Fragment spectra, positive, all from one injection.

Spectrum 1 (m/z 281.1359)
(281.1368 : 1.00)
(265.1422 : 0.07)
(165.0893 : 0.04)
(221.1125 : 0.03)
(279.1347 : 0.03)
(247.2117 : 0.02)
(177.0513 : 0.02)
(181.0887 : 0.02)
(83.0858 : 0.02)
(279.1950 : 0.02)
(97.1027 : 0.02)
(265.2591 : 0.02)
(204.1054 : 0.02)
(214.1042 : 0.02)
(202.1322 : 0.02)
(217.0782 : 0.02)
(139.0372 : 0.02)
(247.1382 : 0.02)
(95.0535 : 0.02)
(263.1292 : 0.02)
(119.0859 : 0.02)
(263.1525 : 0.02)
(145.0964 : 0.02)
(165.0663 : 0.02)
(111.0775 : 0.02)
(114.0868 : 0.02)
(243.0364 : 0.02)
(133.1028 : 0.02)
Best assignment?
Precursor loses C6H10O5 to 119.0859. By mass alone: 97.1027 C7H13+, 83.0858 C6H11+. No confident formula. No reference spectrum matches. Observed at 166 s.

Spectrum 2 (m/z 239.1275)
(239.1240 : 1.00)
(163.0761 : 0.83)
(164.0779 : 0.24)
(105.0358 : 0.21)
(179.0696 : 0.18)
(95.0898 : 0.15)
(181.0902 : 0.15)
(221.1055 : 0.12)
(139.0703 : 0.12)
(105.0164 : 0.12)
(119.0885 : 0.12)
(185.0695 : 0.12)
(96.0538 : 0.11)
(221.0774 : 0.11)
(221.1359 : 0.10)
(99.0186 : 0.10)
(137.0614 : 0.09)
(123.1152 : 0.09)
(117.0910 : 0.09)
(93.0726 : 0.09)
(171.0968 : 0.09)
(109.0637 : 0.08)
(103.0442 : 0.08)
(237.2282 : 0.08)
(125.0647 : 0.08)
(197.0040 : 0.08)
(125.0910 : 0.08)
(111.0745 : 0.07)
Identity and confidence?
Ranked ion formulas (unconfirmed): C13H19O4+ (30% of fragment height). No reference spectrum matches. Observed at 155 s.

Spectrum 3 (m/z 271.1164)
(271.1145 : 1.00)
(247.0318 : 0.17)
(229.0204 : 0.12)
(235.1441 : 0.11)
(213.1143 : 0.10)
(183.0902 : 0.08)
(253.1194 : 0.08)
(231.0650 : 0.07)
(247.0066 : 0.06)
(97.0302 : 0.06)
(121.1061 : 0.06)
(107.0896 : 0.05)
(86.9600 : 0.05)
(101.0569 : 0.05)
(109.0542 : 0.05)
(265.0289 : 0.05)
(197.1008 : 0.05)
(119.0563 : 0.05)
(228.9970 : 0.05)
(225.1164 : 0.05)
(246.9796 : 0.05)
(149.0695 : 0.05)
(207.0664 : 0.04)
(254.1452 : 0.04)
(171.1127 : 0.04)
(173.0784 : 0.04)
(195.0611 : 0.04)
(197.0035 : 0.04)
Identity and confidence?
Ion formula probably C11H20NaO6+. Another ion of the same compound would help confirm this. Observed at 158 s.

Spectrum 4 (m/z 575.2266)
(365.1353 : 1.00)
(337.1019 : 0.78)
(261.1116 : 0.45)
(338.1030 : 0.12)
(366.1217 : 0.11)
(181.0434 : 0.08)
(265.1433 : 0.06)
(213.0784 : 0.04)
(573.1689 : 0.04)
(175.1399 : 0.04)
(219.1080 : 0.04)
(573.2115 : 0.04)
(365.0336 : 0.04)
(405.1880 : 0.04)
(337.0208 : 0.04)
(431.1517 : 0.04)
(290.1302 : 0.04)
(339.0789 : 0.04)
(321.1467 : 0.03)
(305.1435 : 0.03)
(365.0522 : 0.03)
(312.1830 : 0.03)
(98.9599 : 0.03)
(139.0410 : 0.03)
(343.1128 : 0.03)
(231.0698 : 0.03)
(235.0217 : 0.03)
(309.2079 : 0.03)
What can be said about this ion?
C31H36NaO9+; most likely C31H36O9 as [M+Na]+. No structure assigned. Estimated probability 0.73. Observed at 165 s.

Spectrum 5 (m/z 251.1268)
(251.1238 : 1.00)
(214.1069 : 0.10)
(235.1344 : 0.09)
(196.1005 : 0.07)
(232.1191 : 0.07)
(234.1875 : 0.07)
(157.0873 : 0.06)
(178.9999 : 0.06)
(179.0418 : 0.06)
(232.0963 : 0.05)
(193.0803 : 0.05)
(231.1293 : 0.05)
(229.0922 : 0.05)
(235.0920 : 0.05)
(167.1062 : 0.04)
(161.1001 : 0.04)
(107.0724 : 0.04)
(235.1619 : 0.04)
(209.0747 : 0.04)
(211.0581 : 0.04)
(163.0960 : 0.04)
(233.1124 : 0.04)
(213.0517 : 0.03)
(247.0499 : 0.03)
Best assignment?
Ion formula probably C12H20NaO4+. Another ion of the same compound would help confirm this. Observed at 156 s.

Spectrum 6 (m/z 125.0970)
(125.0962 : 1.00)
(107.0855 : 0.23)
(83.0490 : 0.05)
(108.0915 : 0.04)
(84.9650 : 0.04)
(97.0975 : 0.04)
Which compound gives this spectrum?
Ion formula probably C8H13O+. Estimated probability 0.71. Observed at 153 s.

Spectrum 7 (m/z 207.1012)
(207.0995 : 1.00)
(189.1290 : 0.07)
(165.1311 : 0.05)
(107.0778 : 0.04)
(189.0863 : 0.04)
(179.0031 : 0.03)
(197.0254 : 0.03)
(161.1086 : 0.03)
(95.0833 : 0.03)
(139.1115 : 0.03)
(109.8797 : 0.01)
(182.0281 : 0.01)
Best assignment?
Ion formula probably C12H15O3+. A better scan would help confirm this. Observed at 163 s.

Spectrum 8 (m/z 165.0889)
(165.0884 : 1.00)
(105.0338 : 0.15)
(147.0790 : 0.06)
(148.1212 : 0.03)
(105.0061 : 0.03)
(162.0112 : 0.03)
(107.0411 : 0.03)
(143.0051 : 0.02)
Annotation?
Precursor loses H2O to 147.0790. Ranked ion formulas (unconfirmed): C10H13O2+ (43% of fragment height). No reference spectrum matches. Observed at 153 s.

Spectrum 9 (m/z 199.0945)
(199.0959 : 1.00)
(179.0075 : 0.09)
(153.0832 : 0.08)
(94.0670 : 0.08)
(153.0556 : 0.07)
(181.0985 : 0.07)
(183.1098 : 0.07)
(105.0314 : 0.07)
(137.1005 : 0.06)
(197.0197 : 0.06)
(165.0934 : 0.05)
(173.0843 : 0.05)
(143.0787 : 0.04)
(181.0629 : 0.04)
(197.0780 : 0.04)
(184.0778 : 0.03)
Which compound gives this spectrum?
Ion formula probably C10H15O4+. A better scan would help confirm this. Observed at 161 s.

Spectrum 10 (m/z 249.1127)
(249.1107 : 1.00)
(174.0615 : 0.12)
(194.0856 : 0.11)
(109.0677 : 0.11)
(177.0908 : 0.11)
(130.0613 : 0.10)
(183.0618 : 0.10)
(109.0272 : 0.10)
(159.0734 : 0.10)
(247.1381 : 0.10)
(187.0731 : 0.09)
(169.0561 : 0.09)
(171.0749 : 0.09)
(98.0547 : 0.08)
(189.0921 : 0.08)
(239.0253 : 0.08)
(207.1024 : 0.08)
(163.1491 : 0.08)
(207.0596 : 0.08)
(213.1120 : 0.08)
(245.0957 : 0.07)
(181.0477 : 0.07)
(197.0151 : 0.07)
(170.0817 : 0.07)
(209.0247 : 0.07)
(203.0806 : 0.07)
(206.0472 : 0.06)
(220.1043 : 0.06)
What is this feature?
Precursor loses C2H2O to 207.1024, C2H4O2 to 189.0921. Ion formula C14H17O4+; adduct and structure open. A better scan would help confirm this. Observed at 165 s.

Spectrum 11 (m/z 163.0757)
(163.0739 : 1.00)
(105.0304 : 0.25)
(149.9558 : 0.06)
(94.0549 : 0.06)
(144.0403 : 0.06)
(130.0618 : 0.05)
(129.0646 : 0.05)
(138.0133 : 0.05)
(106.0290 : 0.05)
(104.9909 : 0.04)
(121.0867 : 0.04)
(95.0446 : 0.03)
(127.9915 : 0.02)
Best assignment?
Ion formula C10H11O2+; adduct and structure open. A better scan would help confirm this. Observed at 166 s.

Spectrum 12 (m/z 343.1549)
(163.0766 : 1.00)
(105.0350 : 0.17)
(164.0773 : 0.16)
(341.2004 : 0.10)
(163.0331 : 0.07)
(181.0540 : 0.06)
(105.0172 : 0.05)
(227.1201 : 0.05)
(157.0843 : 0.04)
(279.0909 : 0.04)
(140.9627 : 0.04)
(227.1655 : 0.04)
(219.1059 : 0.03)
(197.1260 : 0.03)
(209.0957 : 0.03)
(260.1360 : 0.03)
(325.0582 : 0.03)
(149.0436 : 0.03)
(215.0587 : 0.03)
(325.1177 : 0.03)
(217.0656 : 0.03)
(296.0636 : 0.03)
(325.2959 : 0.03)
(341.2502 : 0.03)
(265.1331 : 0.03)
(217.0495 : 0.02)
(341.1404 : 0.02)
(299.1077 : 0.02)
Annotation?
[M+H]+ of C20H22O5; best candidate, uncertain: Di(propylene glycol) dibenzoate, CC(COCC(C)OC(=O)c1ccccc1)OC(=O)c1ccccc1. A better scan would help confirm this. Estimated probability 0.59. Observed at 154 s.
Candidates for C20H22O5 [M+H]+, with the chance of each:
  Di(propylene glycol) dibenzoate, CC(COCC(C)OC(=O)c1ccccc1)OC(=O)c1ccccc1 (0.59)
  2-(2-benzoyloxypropoxy)propyl benzoate, CC(COC(=O)c1ccccc1)OCC(C)OC(=O)c1ccccc1 (0.04)
  something else (0.37)

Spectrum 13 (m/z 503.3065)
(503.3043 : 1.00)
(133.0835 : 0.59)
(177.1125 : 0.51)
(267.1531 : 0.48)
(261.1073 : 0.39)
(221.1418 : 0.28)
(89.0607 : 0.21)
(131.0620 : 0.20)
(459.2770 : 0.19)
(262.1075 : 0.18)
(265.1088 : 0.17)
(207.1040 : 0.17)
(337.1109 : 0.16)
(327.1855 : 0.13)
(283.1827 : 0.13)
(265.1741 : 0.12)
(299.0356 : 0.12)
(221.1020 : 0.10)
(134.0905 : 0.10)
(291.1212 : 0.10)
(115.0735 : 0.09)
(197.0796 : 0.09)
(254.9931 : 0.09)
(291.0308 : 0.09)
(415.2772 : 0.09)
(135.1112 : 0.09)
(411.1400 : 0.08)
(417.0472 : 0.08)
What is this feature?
Ion formula C22H47O12+; adduct and structure open. A better scan would help confirm this. Observed at 167 s.

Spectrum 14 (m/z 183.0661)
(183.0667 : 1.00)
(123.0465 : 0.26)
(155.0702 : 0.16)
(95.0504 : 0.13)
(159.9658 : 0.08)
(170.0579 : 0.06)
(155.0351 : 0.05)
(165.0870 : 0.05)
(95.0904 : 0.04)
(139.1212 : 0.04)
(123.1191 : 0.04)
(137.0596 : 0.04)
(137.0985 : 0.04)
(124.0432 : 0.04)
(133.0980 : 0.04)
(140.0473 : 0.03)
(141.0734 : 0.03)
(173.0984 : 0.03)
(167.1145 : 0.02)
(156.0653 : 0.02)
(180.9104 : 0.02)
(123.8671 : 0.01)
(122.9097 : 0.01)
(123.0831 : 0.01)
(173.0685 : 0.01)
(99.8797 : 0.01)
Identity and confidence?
Precursor loses C2H4 to 155.0351, C2H4O2 to 123.0465. C9H11O4+; most likely C9H10O4 as [M+H]+. No structure assigned. Observed at 159 s.

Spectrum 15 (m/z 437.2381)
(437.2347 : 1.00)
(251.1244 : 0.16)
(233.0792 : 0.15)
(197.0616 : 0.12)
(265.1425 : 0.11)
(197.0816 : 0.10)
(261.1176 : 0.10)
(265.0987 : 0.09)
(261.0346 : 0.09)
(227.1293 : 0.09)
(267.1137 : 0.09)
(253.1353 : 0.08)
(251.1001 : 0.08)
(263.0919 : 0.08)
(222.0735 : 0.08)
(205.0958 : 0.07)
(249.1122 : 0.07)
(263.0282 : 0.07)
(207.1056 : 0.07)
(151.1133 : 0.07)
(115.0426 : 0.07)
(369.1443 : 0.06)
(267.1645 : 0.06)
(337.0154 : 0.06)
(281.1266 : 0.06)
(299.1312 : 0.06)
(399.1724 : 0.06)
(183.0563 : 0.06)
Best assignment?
Ion formula probably C18H38NaO10+. Another ion of the same compound would help confirm this. Observed at 157 s.

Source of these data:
Organism or sample type: Homo sapiens
Instrument: maXis
Study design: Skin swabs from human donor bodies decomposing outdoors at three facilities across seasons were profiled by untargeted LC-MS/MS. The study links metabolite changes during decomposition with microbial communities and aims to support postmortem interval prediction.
Clinical group: deceased
Method: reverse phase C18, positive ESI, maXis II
Treatment: decomposition of donor body outdoors
Material: skin swab
Extract: 80% methanol
Study: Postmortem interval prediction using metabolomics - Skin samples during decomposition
